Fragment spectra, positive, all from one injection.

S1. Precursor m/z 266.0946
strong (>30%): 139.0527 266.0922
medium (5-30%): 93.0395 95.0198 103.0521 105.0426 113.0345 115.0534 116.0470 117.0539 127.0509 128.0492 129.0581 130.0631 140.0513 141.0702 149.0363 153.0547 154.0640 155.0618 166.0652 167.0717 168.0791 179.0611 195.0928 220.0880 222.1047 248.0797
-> Mass differences fit CH2O2 to 220.0880. By mass alone: 141.0702 C11H9+, 128.0492 C9H6N+, 115.0534 C9H7+. Elutes at 411 s.

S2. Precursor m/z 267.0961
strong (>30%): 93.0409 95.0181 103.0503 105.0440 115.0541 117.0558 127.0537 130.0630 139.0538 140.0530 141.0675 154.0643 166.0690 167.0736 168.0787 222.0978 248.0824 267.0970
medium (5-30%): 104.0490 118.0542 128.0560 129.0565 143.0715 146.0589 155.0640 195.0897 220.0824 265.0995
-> By mass alone: 127.0537 C10H7+, 115.0541 C9H7+, 105.0440 C6H5N2+, 104.0490 C7H6N+. Elutes at 409 s.

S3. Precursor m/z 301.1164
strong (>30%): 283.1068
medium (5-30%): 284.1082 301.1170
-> Tentatively 3,4,5-trihydroxy-1-(9H-pyrido[3,4-b]indol-1-yl)pentan-1-one, O=C(CC(O)C(O)CO)c1nccc2c1[nH]c1ccccc12 (C16H16N2O4, [M+H]+). Estimated probability 0.66. Elutes at 415 s.
Peak assignments: 283.1068 = C16H15N2O3+ loss of H2O | 301.1170 = precursor
Chance of each structure for C16H16N2O4 [M+H]+: 3,4,5-trihydroxy-1-(9H-pyrido[3,4-b]indol-1-yl)pentan-1-one, O=C(CC(O)C(O)CO)c1nccc2c1[nH]c1ccccc12, p=0.66 | 3,4,5-trihydroxy-2-(9H-pyrido[3,4-b]indol-1-yl)pentanal, O=CC(c1nccc2c1[nH]c1ccccc12)C(O)C(O)CO, p=0.08 | not listed, p=0.26

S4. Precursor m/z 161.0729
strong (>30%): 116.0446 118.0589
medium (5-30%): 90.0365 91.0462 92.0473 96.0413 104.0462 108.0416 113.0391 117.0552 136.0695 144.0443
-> Mass differences fit NH3 to 144.0443. By mass alone: 113.0391 C9H5+. Elutes at 427 s.

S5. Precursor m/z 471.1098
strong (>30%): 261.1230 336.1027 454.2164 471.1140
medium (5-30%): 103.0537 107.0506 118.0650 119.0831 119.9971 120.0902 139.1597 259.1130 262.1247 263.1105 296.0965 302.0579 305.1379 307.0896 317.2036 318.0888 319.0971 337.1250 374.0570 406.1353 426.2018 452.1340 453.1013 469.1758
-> By mass alone: 118.0650 C8H8N+, 103.0537 C8H7+. Elutes at 434 s.

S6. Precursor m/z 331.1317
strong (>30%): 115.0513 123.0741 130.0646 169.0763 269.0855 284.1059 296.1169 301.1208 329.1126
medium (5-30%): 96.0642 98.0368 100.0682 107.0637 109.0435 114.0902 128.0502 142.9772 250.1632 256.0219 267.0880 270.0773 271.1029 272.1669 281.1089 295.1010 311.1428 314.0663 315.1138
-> Mass differences fit C6H10O5 to 169.0763, C8H13NO5 to 128.0502. By mass alone: 130.0646 C9H8N+. Elutes at 392 s.

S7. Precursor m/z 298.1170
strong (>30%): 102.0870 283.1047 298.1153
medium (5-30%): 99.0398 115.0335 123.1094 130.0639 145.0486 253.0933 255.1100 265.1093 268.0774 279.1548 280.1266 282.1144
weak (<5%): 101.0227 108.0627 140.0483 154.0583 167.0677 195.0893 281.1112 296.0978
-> Mass differences fit HNCO to 255.1100. By mass alone: 130.0639 C9H8N+. Elutes at 393 s.

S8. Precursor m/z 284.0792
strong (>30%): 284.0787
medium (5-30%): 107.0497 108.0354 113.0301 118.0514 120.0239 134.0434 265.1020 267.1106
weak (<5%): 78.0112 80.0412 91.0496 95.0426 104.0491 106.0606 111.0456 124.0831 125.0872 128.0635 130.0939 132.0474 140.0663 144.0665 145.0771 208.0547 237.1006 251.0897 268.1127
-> By mass alone: 107.0497 C7H7O+, 104.0491 C7H6N+. Elutes at 407 s.

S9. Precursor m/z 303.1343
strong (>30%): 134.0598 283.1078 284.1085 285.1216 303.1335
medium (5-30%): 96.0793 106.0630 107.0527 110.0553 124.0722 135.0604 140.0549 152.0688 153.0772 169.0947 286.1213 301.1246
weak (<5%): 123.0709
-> Mass differences fit H2O to 285.1216. Tentative formulas, best first: C16H19N2O4+ 0.88. Top candidate: [M+H]+ of C16H18N2O4. If C16H19N2O4+: main product ions: 285.1216 C16H17N2O3+, 152.0688 C8H10NO2+, 134.0598 C8H8NO+, 96.0793 C6H10N+. Elutes at 398 s.

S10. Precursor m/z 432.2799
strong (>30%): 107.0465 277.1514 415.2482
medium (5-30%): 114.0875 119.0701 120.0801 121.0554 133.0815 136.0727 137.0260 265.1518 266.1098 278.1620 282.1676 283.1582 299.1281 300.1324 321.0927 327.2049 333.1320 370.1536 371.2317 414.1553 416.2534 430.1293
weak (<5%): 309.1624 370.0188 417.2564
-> Tentative composition C18H42NO10+. A better scan would help confirm this. Elutes at 430 s.

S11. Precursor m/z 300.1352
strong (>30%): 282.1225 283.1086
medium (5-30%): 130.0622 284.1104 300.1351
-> Tentative composition C16H18N3O3+. The call may need more than this one scan. Elutes at 426 s.

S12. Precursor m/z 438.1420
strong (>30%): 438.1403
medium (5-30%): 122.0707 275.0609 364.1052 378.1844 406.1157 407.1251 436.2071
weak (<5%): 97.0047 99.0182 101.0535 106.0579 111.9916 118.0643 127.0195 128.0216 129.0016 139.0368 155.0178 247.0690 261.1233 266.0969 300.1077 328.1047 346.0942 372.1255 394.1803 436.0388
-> By mass alone: 118.0643 C8H8N+, 99.0182 C3H3N2O2+. Elutes at 413 s.

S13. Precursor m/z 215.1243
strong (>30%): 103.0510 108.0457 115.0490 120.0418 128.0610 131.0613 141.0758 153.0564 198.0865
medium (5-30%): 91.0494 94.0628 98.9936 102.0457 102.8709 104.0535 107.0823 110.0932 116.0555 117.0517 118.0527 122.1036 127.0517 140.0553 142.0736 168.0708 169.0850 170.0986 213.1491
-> By mass alone: 141.0758 C5H9N4O+. Elutes at 410 s.

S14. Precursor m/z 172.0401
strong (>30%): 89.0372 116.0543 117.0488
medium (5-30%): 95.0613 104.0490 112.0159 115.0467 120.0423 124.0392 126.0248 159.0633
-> Tentative composition C10H6NO2+. This ion alone may not settle the call. Some main peaks are unassigned, so the spectrum may be mixed. Elutes at 412 s.

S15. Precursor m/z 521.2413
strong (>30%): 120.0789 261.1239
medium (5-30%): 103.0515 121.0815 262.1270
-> Composition C28H33N4O6+; not identified further. Elutes at 406 s.

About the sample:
Source: Paracoccus homiensis
Mass spectrometer: micrOTOF-Q II
Sample metadata: extract: ethyl acetate; method: C18 reverse phase, ESI positive, micrOTOF-Q II; insecticidal activity class: C; medium: A1 liquid medium; material: bacterial culture extract
Data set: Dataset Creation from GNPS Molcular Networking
